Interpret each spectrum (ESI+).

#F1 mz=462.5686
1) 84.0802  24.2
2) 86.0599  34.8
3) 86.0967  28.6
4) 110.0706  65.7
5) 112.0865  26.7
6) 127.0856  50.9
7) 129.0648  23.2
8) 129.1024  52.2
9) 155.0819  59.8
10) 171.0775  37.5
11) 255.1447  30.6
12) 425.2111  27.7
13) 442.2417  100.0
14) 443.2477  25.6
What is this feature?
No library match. Formula: undetermined. Small ions: 129.1024 C6H13N2O+, 112.0865 C5H10N3+, 110.0706 C5H8N3+, 86.0967 C5H12N+, 86.0599 C4H8NO+, 84.0802 C5H10N+. RT = 2.3 min

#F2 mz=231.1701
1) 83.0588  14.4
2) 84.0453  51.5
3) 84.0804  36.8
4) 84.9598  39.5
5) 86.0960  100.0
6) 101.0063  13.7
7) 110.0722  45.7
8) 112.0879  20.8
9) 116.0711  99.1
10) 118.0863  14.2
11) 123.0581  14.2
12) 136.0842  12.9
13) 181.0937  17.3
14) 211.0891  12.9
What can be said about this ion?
Best ion formula, uncertain: C11H23N2O3+. Confidence 0.57. RT = 2.2 min.
Annotated peaks: 118.0863 C5H12NO2+ (C6H11NO lost); 116.0711 C5H10NO2+ (C6H13NO lost); 86.0960 C5H12N+ (C6H11NO3 lost); 84.0804 C5H10N+ (C6H13NO3 lost); 84.0453 C4H6NO+ (C7H17NO2 lost)

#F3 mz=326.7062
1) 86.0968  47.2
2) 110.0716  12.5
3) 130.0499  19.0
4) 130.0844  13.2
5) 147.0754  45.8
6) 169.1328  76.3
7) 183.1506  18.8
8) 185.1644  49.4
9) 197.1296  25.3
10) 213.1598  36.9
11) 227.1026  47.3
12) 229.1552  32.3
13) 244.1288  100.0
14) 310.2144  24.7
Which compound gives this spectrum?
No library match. Formula: undetermined. Small ions: 86.0968 C5H12N+. RT = 2.5 min

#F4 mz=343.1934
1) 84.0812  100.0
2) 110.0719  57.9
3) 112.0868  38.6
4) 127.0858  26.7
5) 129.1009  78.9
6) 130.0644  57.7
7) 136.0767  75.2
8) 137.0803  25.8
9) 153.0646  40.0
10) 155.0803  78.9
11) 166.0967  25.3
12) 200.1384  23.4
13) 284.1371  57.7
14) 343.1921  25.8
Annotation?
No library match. Formula: undetermined. Small ions: 130.0644 C9H8N+, 112.0868 C5H10N3+, 84.0812 C5H10N+. RT = 2.2 min

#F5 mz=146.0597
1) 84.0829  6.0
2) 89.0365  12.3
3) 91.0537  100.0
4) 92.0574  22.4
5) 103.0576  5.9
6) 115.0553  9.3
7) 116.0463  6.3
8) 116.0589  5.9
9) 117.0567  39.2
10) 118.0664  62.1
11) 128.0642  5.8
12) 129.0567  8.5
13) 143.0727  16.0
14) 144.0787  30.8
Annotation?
The ion is C9H8NO+. This scan alone may not settle the call. RT = 1.9 min

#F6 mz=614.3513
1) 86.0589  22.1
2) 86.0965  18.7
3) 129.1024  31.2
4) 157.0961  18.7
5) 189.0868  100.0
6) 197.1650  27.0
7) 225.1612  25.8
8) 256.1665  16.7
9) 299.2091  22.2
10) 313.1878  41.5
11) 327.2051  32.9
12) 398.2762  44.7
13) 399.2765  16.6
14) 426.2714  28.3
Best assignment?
C27H48N7O9+; most likely C27H47N7O9 as [M+H]+. No structure assigned. Confidence 0.88. RT = 2.5 min.
Annotated peaks: 313.1878 C14H25N4O4+; 256.1665 C12H22N3O3+; 197.1650 C11H21N2O+; 189.0868 C7H13N2O4+; 129.1024 C6H13N2O+; 86.0965 C5H12N+

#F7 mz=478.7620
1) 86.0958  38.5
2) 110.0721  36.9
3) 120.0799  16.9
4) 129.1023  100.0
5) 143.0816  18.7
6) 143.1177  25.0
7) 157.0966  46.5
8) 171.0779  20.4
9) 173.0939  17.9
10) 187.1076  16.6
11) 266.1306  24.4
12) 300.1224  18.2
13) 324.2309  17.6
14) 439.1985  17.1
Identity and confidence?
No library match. Formula: undetermined. Small ions: 129.1023 C6H13N2O+, 120.0799 C8H10N+, 86.0958 C5H12N+. RT = 2.4 min

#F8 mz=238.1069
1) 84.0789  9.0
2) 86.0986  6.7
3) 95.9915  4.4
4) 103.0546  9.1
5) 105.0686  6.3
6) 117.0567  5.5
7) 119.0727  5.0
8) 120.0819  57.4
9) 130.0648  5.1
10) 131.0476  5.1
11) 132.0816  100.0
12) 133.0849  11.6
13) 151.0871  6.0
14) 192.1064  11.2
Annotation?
Tentatively 2-[(2-methoxyacetyl)amino]-3-phenylpropanoic acid, COCC(=O)NC(Cc1ccccc1)C(=O)O or a related isomer (C12H15NO4, [M+H]+). Class: Carboxylic acids and derivatives. This scan alone may not settle the call. Confidence 0.50. RT = 2.0 min.
Candidates for C12H15NO4 [M+H]+, with the chance of each: 2-[(2-methoxyacetyl)amino]-3-phenylpropanoic acid, COCC(=O)NC(Cc1ccccc1)C(=O)O: 0.30; N-lactoyl-phenylalanine, CC(O)C(=O)NC(Cc1ccccc1)C(=O)O: 0.04; something else: 0.66
Annotated peaks: 132.0816 C9H10N+ (C3H6O4 lost); 130.0648 C9H8N+ (C3H8O4 lost); 103.0546 C8H7+ (C4H9NO4 lost)

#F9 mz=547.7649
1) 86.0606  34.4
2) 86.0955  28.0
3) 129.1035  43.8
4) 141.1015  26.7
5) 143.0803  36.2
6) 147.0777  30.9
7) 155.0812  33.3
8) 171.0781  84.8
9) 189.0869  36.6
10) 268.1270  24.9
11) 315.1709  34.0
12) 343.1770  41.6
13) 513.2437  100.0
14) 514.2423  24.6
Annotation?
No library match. Formula: undetermined. Small ions: 86.0955 C5H12N+, 86.0606 C4H8NO+. RT = 2.2 min

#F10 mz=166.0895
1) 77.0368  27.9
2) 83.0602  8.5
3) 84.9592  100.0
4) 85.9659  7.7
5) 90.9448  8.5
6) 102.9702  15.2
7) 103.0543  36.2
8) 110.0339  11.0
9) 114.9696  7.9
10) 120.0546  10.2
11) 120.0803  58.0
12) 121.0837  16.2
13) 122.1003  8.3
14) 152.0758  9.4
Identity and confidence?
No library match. Formula: undetermined. RT = 1.8 min

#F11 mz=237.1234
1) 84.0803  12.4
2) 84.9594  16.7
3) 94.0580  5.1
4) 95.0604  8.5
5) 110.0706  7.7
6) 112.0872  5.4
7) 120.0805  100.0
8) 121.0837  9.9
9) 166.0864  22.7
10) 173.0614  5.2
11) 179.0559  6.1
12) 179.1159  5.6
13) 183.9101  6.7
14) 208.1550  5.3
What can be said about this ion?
C12H17N2O3+; most likely C12H16N2O3 as [M+H]+. No structure assigned. Class: Carboxylic acids and derivatives. Confidence 0.87. RT = 1.8 min.
Candidates for C12H16N2O3 [M+H]+, with the chance of each: beta-Ala-Phe, NCCC(=O)NC(Cc1ccccc1)C(=O)O: 0.15; Ala-phe, CC(N)C(=O)NC(Cc1ccccc1)C(=O)O: 0.14; something else: 0.71
Annotated peaks: 166.0864 C9H12NO2+ (C3H5NO lost); 120.0805 C8H10N+ (C4H7NO3 lost); 95.0604 C5H7N2+ (C7H10O3 lost); 84.0803 C5H10N+ (C7H7NO3 lost)

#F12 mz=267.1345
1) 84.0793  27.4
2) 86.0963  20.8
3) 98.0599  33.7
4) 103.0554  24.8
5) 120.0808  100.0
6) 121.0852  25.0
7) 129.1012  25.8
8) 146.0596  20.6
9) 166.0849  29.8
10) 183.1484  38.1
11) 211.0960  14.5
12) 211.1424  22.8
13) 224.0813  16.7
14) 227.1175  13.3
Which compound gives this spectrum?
Best ion formula, uncertain: C13H19N2O4+. RT = 1.9 min

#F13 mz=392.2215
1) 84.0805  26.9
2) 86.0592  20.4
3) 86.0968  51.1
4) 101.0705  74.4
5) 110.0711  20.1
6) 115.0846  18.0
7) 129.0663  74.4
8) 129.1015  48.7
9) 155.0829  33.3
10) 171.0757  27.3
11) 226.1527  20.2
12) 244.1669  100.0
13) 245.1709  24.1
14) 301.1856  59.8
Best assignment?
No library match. Formula: undetermined. Small ions: 171.0757 C7H11N2O3+, 110.0711 C5H8N3+, 101.0705 C4H9N2O+, 86.0968 C5H12N+, 86.0592 C4H8NO+, 84.0805 C5H10N+. RT = 2.3 min

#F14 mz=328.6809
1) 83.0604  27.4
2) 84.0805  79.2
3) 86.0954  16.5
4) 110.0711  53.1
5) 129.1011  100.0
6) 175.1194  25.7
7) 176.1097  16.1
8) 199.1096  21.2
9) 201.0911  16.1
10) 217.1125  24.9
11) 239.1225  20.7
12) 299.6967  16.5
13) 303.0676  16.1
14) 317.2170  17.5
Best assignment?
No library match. Formula: undetermined. Small ions: 110.0711 C5H8N3+, 84.0805 C5H10N+, 83.0604 C4H7N2+. RT = 2.2 min

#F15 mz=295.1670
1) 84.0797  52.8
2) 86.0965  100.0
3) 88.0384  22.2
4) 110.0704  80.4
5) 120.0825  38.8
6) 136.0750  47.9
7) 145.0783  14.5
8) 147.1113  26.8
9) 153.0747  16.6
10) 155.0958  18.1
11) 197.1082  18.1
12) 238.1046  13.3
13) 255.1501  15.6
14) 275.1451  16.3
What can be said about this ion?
The ion is C15H23N2O4+. This scan alone may not settle the call. Some main peaks are unassigned, so the spectrum may be mixed. RT = 2.2 min

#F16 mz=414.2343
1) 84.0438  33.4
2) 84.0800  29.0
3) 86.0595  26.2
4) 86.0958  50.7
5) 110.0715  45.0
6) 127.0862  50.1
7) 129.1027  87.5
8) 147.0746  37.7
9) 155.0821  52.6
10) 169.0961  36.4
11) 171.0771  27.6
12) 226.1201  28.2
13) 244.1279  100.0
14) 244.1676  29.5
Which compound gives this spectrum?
C18H32N5O6+; most likely C18H31N5O6 as [M+H]+. No structure assigned. This scan alone may not settle the call. Confidence 0.89. RT = 2.3 min.
Annotated peaks: 244.1279 C10H18N3O4+ (C8H14N2O2 lost); 171.0771 C7H11N2O3+; 155.0821 C7H11N2O2+; 129.1027 C6H13N2O+; 127.0862 C6H11N2O+; 110.0715 C5H8N3+; 86.0958 C5H12N+; 86.0595 C4H8NO+; 84.0800 C5H10N+; 84.0438 C4H6NO+

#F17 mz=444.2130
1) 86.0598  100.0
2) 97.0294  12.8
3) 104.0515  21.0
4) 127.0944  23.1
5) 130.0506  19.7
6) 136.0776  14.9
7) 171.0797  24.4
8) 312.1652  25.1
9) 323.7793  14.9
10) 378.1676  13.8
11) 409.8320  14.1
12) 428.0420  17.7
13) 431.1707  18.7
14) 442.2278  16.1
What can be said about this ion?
Best ion formula, uncertain: C23H30N3O6+. RT = 1.9 min

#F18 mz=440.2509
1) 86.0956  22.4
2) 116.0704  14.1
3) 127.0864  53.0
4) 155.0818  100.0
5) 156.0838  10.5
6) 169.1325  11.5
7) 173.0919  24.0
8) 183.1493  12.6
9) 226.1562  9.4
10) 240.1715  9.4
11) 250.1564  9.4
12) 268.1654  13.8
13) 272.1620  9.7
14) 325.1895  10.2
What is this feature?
Tentatively CC(C)CC(NC(=O)C1CCCN1C(=O)CN)C(=O)NCC(=O)N1CCCC1C(=O)O or a related isomer (C20H33N5O6, [M+H]+). Confidence 0.51. RT = 2.4 min.
Candidates for C20H33N5O6 [M+H]+, with the chance of each: CC(C)CC(NC(=O)C1CCCN1C(=O)CN)C(=O)NCC(=O)N1CCCC1C(=O)O: 0.39; CCC(C)C(NC(=O)C1CCCN1C(=O)CN)C(=O)NCC(=O)N1CCCC1C(=O)O: 0.15; something else: 0.46
Annotated peaks: 268.1654 C13H22N3O3+ (C7H12N2O3 lost); 240.1715 C12H22N3O2+; 183.1493 C10H19N2O+; 173.0919 C7H13N2O3+; 155.0818 C7H11N2O2+; 127.0864 C6H11N2O+; 116.0704 C5H10NO2+; 86.0956 C5H12N+

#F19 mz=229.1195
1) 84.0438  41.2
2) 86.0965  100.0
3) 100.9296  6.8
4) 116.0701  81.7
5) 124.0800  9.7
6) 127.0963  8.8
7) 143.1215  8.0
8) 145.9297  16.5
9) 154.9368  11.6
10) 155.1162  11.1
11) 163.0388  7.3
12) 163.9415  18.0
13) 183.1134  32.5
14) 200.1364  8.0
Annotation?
The ion is C10H17N2O4+. This scan alone may not settle the call. Confidence 0.97. RT = 1.9 min.
Annotated peaks: 183.1134 C9H15N2O2+ (CH2O2 lost); 116.0701 C5H10NO2+ (C5H7NO2 lost); 86.0965 C5H12N+ (C5H5NO4 lost); 84.0438 C4H6NO+ (C6H11NO3 lost)

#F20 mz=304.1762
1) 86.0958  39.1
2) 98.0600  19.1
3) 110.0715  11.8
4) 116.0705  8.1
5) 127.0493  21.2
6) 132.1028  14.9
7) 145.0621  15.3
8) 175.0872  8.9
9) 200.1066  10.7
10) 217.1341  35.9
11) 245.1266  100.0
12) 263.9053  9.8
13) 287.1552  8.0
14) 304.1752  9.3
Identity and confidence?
[M+H]+ of C15H21N5O2; probably N=C(N)NCCCC1NC(=O)C(Cc2ccccc2)NC1=O or a near isomer. Confidence 0.70. RT = 1.8 min.
Candidates for C15H21N5O2 [M+H]+, with the chance of each: N=C(N)NCCCC1NC(=O)C(Cc2ccccc2)NC1=O: 0.70; something else: 0.30
Annotated peaks: 304.1752 C15H22N5O2+ (precursor); 245.1266 C12H15N5O+•; 217.1341 C13H17N2O+ (C2H5N3O lost); 200.1066 C13H14NO+ (C2H8N4O lost); 175.0872 C10H11N2O+ (C5H11N3O lost); 132.1028 C6H14NO2+ (C9H8N4 lost); 127.0493 C5H7N2O2+ (C10H15N3 lost); 116.0705 C5H10NO2+ (C10H12N4 lost); 110.0715 C5H8N3+ (C10H14N2O2 lost); 98.0600 C5H8NO+; 86.0958 C5H12N+

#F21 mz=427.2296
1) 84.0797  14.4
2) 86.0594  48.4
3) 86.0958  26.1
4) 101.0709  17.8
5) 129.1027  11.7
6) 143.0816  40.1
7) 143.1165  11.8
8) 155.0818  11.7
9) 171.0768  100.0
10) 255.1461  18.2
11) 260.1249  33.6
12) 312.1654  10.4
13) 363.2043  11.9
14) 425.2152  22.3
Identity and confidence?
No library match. Formula candidates: C18H31N6O6+ (score 0.08, explains 92%). Small ions: 143.0816 C6H11N2O2+, 129.1027 C6H13N2O+, 101.0709 C4H9N2O+, 86.0958 C5H12N+, 86.0594 C4H8NO+. RT = 2.3 min

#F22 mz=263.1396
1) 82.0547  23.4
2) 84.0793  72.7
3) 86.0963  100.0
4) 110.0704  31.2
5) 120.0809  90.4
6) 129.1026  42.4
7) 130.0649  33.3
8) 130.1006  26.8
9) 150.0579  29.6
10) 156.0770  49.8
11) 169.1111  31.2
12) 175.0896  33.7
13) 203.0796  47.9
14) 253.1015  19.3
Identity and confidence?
Best ion formula, uncertain: C14H19N2O3+. RT = 2.3 min

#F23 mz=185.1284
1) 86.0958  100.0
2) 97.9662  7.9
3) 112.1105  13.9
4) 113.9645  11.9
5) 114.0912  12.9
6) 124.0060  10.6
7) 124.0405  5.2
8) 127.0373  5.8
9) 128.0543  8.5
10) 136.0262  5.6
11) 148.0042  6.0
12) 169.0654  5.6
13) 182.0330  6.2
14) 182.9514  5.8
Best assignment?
C9H17N2O2+; most likely C9H16N2O2 as [M+H]+. No structure assigned. Class: Carboxylic acids and derivatives. Confidence 0.71. RT = 2.4 min.
Candidates for C9H16N2O2 [M+H]+, with the chance of each: 3-methyl-6-(2-methylpropyl)piperazine-2,5-dione, CC(C)CC1NC(=O)C(C)NC1=O: 0.07; 3-[(2S)-Butan-2-yl]-6-methylpiperazine-2,5-dione, CCC(C)C1NC(=O)C(C)NC1=O: 0.05; something else: 0.88
Annotated peaks: 114.0912 C6H12NO+ (C3H5NO lost); 86.0958 C5H12N+ (C4H5NO2 lost)

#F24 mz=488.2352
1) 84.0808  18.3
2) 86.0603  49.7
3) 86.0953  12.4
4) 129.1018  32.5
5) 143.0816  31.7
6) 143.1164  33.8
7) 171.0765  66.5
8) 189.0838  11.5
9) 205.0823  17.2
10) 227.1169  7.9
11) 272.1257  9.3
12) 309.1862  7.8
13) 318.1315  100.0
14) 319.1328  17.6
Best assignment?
C20H34N5O9+; most likely C20H33N5O9 as [M+H]+. No structure assigned. Confidence 0.73. RT = 2.2 min.
Candidates for C20H33N5O9 [M+H]+, with the chance of each: CC(C)CC(NC(=O)CN)C(=O)N1CC(O)CC1C(=O)NCC(=O)NC(CCC(=O)O)C(=O)O: 0.25; CCC(C)C(NC(=O)CN)C(=O)N1CC(O)CC1C(=O)NCC(=O)NC(CCC(=O)O)C(=O)O (in silico): 0.03; something else: 0.72
Annotated peaks: 318.1315 C14H22O8+•; 227.1169 C14H15N2O+; 205.0823 C7H13N2O5+; 171.0765 C7H11N2O3+; 143.0816 C6H11N2O2+; 129.1018 C6H13N2O+; 86.0603 C4H8NO+; 84.0808 C5H10N+

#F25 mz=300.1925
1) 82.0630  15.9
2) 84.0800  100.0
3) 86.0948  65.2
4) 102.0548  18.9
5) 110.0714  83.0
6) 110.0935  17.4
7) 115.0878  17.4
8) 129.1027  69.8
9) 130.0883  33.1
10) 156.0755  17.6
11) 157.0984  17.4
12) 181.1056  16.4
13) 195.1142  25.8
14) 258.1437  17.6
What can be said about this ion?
Best ion formula, uncertain: C14H26N3O4+. This scan alone may not settle the call. RT = 2.2 min

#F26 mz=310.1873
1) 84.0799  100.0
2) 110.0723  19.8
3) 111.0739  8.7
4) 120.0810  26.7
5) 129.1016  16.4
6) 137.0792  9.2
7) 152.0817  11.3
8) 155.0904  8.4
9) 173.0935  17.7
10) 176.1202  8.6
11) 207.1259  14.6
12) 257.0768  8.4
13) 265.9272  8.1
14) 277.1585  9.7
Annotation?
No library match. Formula candidates: C14H24N5O3+ (score 0.23, explains 59%). Small ions: 152.0817 C7H10N3O+, 120.0810 C8H10N+, 84.0799 C5H10N+. RT = 2.2 min

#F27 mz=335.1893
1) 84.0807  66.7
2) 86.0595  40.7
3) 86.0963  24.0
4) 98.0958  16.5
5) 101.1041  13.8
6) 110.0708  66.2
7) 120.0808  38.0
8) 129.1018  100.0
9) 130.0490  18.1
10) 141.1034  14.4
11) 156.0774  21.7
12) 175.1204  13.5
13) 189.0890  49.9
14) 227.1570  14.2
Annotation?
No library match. Formula: undetermined. Small ions: 130.0490 C5H8NO3+, 120.0808 C8H10N+, 110.0708 C5H8N3+, 98.0958 C6H12N+, 86.0963 C5H12N+, 86.0595 C4H8NO+, 84.0807 C5H10N+. RT = 2.2 min

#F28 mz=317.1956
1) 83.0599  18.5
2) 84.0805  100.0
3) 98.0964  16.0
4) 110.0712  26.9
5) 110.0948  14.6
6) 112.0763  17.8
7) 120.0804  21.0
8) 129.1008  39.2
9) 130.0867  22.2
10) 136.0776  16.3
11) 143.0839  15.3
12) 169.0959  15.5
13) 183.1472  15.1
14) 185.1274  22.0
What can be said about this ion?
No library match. Formula: undetermined. Small ions: 130.0867 C6H12NO2+, 120.0804 C8H10N+, 112.0763 C6H10NO+, 98.0964 C6H12N+, 84.0805 C5H10N+, 83.0599 C4H7N2+. RT = 2.2 min

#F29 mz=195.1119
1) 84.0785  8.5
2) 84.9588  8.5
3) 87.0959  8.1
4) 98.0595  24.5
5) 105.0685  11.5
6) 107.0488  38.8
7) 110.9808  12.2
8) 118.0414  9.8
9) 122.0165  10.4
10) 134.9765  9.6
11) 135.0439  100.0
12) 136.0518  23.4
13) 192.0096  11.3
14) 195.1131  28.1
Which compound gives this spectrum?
The ion is C10H15N2O2+. This scan alone may not settle the call. Confidence 0.97. RT = 2.0 min.
Candidates for C10H14N2O2 [M+H]+, with the chance of each: O=C1C2CCCN2C(=O)C2CCCN12: 0.42; C=CCC1NC(=O)C2CCCN2C1=O: 0.04; 3,6-bis(prop-2-enyl)piperazine-2,5-dione, C=CCC1NC(=O)C(CC=C)NC1=O: 0.03; something else: 0.51
Annotated peaks: 195.1131 C10H15N2O2+ (precursor); 136.0518 C8H8O2+•; 135.0439 C8H7O2+ (C2H8N2 lost); 107.0488 C7H7O+ (C3H8N2O lost); 98.0595 C5H8NO+ (C5H7NO lost)

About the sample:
Mass spectrometer: maXis
Study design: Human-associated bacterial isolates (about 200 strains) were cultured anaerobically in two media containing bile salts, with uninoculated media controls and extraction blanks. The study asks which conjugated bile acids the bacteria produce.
Extract: methanol
Medium: fecal culture medium with bile salts
Time: 72 h anaerobic incubation
Method: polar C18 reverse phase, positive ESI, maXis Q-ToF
Run type: medium control
Strain: Peptostreptococcaceae sp. AS15
Dataset: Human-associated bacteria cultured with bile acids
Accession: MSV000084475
